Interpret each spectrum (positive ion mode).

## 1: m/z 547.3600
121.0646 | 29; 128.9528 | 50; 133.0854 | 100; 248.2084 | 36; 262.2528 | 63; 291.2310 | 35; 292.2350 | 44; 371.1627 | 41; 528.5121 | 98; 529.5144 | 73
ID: By mass alone: 121.0646 C8H9O+. Eluted at 324 s.

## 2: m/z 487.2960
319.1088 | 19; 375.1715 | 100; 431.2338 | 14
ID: Tentatively CC(C)(C)c1cc2c(c(C(C)(C)C)c1)OP(=O)(O)Oc1c(cc(C(C)(C)C)cc1C(C)(C)C)C2 (C29H43O4P, [M+H]+). Class: Organic phosphoric acids and derivatives. Confidence 0.54. Eluted at 330 s.
Chance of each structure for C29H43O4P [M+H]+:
0.54 CC(C)(C)c1cc2c(c(C(C)(C)C)c1)OP(=O)(O)Oc1c(cc(C(C)(C)C)cc1C(C)(C)C)C2
0.04 CC(C)(C)c1ccc2c(C(C)(C)C)c1Cc1c(C(C)(C)C)ccc(c1C(C)(C)C)OP(=O)(O)O2
0.04 COP1(=O)Oc2c(cc(C(C)(C)C)cc2C(C)(C)C)-c2cc(C(C)(C)C)cc(C(C)(C)C)c2O1
0.04 CC(C)(C)c1cc2c(c(C(C)(C)C)c1)Cc1c(cc(C(C)(C)C)cc1C(C)(C)C)OP(=O)(O)O2
0.34 other
Peak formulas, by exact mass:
319.1088 C17H20O4P+
375.1715 C21H28O4P+
431.2338 C25H36O4P+ (C4H8 lost)

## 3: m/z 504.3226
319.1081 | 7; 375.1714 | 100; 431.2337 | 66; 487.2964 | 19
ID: Tentative composition C29H47NO4P+. Confidence 0.59. Eluted at 331 s.
Chance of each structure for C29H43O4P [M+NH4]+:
0.47 CC(C)(C)c1cc2c(c(C(C)(C)C)c1)OP(=O)(O)Oc1c(cc(C(C)(C)C)cc1C(C)(C)C)C2
0.53 other
Peak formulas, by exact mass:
319.1081 C17H20O4P+
375.1714 C21H28O4P+
431.2337 C25H36O4P+ (C4H11N lost)
487.2964 C29H44O4P+ (NH3 lost)

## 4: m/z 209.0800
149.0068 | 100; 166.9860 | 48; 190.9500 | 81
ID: Tentative composition C11H13O4+. Some main peaks are unassigned, so the spectrum may be mixed. Eluted at 333 s.

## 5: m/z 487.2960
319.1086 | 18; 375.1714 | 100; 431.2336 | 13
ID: Tentatively CC(C)(C)c1cc2c(c(C(C)(C)C)c1)OP(=O)(O)Oc1c(cc(C(C)(C)C)cc1C(C)(C)C)C2 (C29H43O4P, [M+H]+). Class: Organic phosphoric acids and derivatives. Confidence 0.54. Eluted at 341 s.
Chance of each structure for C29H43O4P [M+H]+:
0.54 CC(C)(C)c1cc2c(c(C(C)(C)C)c1)OP(=O)(O)Oc1c(cc(C(C)(C)C)cc1C(C)(C)C)C2
0.04 CC(C)(C)c1ccc2c(C(C)(C)C)c1Cc1c(C(C)(C)C)ccc(c1C(C)(C)C)OP(=O)(O)O2
0.04 COP1(=O)Oc2c(cc(C(C)(C)C)cc2C(C)(C)C)-c2cc(C(C)(C)C)cc(C(C)(C)C)c2O1
0.04 CC(C)(C)c1cc2c(c(C(C)(C)C)c1)Cc1c(cc(C(C)(C)C)cc1C(C)(C)C)OP(=O)(O)O2
0.34 other
Peak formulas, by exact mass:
319.1086 C17H20O4P+
375.1714 C21H28O4P+
431.2336 C25H36O4P+ (C4H8 lost)

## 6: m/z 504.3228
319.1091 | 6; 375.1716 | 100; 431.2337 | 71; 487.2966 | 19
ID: Tentative composition C29H47NO4P+. Confidence 0.59. Eluted at 343 s.
Chance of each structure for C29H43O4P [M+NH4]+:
0.47 CC(C)(C)c1cc2c(c(C(C)(C)C)c1)OP(=O)(O)Oc1c(cc(C(C)(C)C)cc1C(C)(C)C)C2
0.53 other
Peak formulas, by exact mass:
319.1091 C17H20O4P+
375.1716 C21H28O4P+
431.2337 C25H36O4P+ (C4H11N lost)
487.2966 C29H44O4P+ (NH3 lost)

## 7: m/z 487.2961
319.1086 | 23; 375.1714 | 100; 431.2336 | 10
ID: Tentatively CC(C)(C)c1cc2c(c(C(C)(C)C)c1)OP(=O)(O)Oc1c(cc(C(C)(C)C)cc1C(C)(C)C)C2 (C29H43O4P, [M+H]+). Class: Organic phosphoric acids and derivatives. Confidence 0.54. Eluted at 352 s.
Chance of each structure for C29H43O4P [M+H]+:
0.54 CC(C)(C)c1cc2c(c(C(C)(C)C)c1)OP(=O)(O)Oc1c(cc(C(C)(C)C)cc1C(C)(C)C)C2
0.04 CC(C)(C)c1ccc2c(C(C)(C)C)c1Cc1c(C(C)(C)C)ccc(c1C(C)(C)C)OP(=O)(O)O2
0.04 COP1(=O)Oc2c(cc(C(C)(C)C)cc2C(C)(C)C)-c2cc(C(C)(C)C)cc(C(C)(C)C)c2O1
0.04 CC(C)(C)c1cc2c(c(C(C)(C)C)c1)Cc1c(cc(C(C)(C)C)cc1C(C)(C)C)OP(=O)(O)O2
0.34 other
Peak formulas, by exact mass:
319.1086 C17H20O4P+
375.1714 C21H28O4P+
431.2336 C25H36O4P+ (C4H8 lost)

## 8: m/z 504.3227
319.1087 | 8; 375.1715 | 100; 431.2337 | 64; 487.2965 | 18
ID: Tentative composition C29H47NO4P+. Confidence 0.59. Eluted at 353 s.
Chance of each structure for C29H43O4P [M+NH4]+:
0.47 CC(C)(C)c1cc2c(c(C(C)(C)C)c1)OP(=O)(O)Oc1c(cc(C(C)(C)C)cc1C(C)(C)C)C2
0.53 other
Peak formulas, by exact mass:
319.1087 C17H20O4P+
375.1715 C21H28O4P+
431.2337 C25H36O4P+ (C4H11N lost)
487.2965 C29H44O4P+ (NH3 lost)

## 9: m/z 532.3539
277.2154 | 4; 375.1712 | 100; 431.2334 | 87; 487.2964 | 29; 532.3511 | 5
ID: Ranked ion formulas (unconfirmed): C31H51NO4P+ (87% of fragment height). Precursor loses C2H7N to 487.2964. Eluted at 368 s.

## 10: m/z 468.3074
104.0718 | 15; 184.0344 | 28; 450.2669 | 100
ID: Composition C22H47NO7P+; not identified further. This scan alone may not settle the call. Some main peaks are unassigned, so the spectrum may be mixed. Eluted at 376 s.

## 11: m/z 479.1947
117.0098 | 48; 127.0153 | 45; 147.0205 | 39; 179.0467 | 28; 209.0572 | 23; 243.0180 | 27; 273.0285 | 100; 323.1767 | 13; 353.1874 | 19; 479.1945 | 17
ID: Likely formula C21H36O8P2 ([M+H]+, ion C21H37O8P2+). Confidence 0.81. Eluted at 381 s.
Chance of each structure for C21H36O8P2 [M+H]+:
0.13 COP(=O)(OC)OCC1(CO)COP(Oc2ccc(C(C)(C)C)cc2C(C)(C)C)OC1 (in silico)
0.87 other
Peak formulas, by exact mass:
127.0153 C2H8O4P+
147.0205 C5H8O3P+
179.0467 C6H12O4P+
209.0572 C7H14O5P+
243.0180 C6H13O6P2+
273.0285 C7H15O7P2+
323.1767 C18H28O3P+
353.1874 C19H30O4P+
479.1945 C21H37O8P2+ precursor

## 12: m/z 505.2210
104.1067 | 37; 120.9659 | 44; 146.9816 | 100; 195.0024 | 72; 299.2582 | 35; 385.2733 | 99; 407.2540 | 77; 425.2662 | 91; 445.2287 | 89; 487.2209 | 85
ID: Precursor loses SO3 to 425.2662. By mass alone: 104.1067 C5H14NO+. Eluted at 399 s.

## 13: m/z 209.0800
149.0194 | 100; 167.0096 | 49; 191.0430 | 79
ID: Likely calcium adduct ion: CaC5H17N2O4+. This scan alone may not settle the call. Confidence 0.73. Eluted at 403 s.

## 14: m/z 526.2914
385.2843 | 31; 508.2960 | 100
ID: Tentative composition C30H36N7O2+. This scan alone may not settle the call. Some main peaks are unassigned, so the spectrum may be mixed. Eluted at 405 s.

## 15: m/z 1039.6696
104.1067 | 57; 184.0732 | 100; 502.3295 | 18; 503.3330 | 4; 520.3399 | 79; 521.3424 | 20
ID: Tentative composition C52H101N2O14P2+. Class: Glycerophospholipids. Confidence 0.84. Eluted at 407 s.
Peak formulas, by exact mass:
104.1067 C5H14NO+
184.0732 C5H15NO4P+

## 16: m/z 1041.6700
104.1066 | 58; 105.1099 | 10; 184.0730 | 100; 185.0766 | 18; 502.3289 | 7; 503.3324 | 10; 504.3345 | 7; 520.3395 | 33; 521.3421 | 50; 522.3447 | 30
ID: Tentative composition C52H101N2O14P2+. What was isolated is the M+2 isotope of that ion. Confidence 0.54. Eluted at 409 s.

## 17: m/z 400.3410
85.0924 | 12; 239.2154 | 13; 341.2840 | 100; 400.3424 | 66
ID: Composition C23H46NO4+; not identified further. Some main peaks are unassigned, so the spectrum may be mixed. Eluted at 427 s.

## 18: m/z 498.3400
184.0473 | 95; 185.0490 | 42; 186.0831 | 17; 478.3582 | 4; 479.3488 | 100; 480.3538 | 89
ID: Tentative composition C27H48NO7+. This scan alone may not settle the call. Some main peaks are unassigned, so the spectrum may be mixed. Eluted at 430 s.

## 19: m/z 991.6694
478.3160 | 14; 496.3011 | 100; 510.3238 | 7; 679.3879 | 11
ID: Tentative composition C48H101N2O14P2+. This scan alone may not settle the call. Confidence 0.70. Eluted at 433 s.
Peak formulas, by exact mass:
478.3160 C27H44NO6+
510.3238 C28H50NO3P2+

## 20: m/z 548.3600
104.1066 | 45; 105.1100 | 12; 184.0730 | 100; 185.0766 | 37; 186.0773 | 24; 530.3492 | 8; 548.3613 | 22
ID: A weak lead: LPC 20:3, C28H52NO7P, [M+H]+. What was isolated is the M+2 isotope of that ion. Confidence 0.63. Eluted at 434 s.

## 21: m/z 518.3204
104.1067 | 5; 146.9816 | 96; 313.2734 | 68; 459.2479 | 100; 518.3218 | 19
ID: A weak lead: LPC 16:0, C24H50NO7P, [M+Na]+. Confidence 0.64. Eluted at 438 s.
Peak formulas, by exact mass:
104.1067 C5H14NO+
146.9816 C2H5NaO4P+
313.2734 C19H37O3+
459.2479 C21H41NaO7P+ (C3H9N lost)
518.3218 C24H50NNaO7P+ precursor

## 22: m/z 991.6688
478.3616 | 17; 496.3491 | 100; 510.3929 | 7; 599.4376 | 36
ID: Composition C48H101N2O14P2+; not identified further. This scan alone may not settle the call. Confidence 0.96. Eluted at 446 s.

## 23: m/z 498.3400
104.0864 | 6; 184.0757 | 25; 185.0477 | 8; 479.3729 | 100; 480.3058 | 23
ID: Tentative composition C27H48NO7+. This scan alone may not settle the call. Some main peaks are unassigned, so the spectrum may be mixed. Eluted at 447 s.

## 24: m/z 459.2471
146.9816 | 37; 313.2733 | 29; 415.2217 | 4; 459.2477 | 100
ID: Tentatively C=COP(=O)(O)OCC(O)COC(=O)CCCCCCCCCCCCCCC or a related isomer (C21H41O7P, [M+Na]+). Class: Glycerophospholipids. Confidence 0.51. Eluted at 454 s.
Chance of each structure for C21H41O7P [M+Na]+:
0.25 C=COP(=O)(O)OCC(O)COC(=O)CCCCCCCCCCCCCCC
0.10 CCCCCCCCCCCCCCCC(=O)OCC(O)COP1(=O)OCCO1 (in silico)
0.65 other
Peak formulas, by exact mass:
146.9816 C2H5NaO4P+
313.2733 C19H37O3+
415.2217 C19H37NaO6P+ (C2H4O lost)
459.2477 C21H41NaO7P+ precursor

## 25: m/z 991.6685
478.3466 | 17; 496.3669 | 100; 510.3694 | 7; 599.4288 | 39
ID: Composition C48H101N2O14P2+; not identified further. This scan alone may not settle the call. Confidence 0.97. Eluted at 455 s.
Peak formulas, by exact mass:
478.3466 C35H44N+
496.3669 C25H56NO4P2+
510.3694 C29H53NO4P+

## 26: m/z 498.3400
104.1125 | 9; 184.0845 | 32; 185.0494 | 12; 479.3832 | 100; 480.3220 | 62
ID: Tentative composition C27H48NO7+. This scan alone may not settle the call. Some main peaks are unassigned, so the spectrum may be mixed. Eluted at 455 s.

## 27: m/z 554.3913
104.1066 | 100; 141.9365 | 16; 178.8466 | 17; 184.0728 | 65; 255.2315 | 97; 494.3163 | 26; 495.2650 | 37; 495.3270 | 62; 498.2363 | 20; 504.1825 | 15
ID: Tentative composition C26H57N3O7P+. This scan alone may not settle the call. Confidence 0.71. Eluted at 457 s.
Peak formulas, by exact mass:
104.1066 C5H14NO+
184.0728 C5H15NO4P+
255.2315 C16H31O2+

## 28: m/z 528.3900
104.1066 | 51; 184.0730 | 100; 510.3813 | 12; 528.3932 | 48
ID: Ranked ion formulas (unconfirmed): C28H55N3O4P+ (89% of fragment height). Precursor loses H2O to 510.3813. By mass alone: 104.1066 C5H14NO+. Eluted at 458 s.

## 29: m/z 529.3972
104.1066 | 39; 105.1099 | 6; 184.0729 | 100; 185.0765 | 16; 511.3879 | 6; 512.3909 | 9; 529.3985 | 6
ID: Ranked ion formulas (unconfirmed): C25H58N2O7P+ (79% of fragment height). By mass alone: 104.1066 C5H14NO+. Eluted at 460 s.

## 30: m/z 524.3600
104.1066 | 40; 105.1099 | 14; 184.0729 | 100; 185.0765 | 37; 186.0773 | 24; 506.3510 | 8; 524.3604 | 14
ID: Composition C26H53NO7P+; not identified further. What was isolated is the M+2 isotope of that ion. Confidence 0.96. Eluted at 462 s.

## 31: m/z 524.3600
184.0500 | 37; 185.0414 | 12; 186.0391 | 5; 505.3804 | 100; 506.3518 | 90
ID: Composition C26H53NO7P+; not identified further. What was isolated is the M+2 isotope of that ion. Eluted at 463 s.

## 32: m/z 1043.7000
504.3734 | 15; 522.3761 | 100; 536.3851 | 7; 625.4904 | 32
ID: Composition C52H105N2O14P2+; not identified further. This scan alone may not settle the call. Some main peaks are unassigned, so the spectrum may be mixed. Eluted at 464 s.

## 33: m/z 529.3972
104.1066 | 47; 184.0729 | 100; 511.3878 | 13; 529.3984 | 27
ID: Ranked ion formulas (unconfirmed): C32H53N2O4+ (90% of fragment height); C25H58N2O7P+ (96% of fragment height). Top candidate: [M+H]+ of C32H52N2O4. If C32H53N2O4+: main product ions: 511.3878 C32H51N2O3+, 104.1066 C5H14NO+. Precursor loses H2O to 511.3878. Eluted at 466 s.

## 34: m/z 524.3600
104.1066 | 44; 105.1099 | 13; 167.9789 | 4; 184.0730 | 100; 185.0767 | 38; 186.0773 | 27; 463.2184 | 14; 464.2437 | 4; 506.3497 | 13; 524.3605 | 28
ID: Composition C26H53NO7P+; not identified further. Class: Glycerophospholipids. What was isolated is the M+2 isotope of that ion. Confidence 0.97. Eluted at 472 s.

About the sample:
Species: Homo sapiens
Mass spectrometer: LTQ Velos ETD
Study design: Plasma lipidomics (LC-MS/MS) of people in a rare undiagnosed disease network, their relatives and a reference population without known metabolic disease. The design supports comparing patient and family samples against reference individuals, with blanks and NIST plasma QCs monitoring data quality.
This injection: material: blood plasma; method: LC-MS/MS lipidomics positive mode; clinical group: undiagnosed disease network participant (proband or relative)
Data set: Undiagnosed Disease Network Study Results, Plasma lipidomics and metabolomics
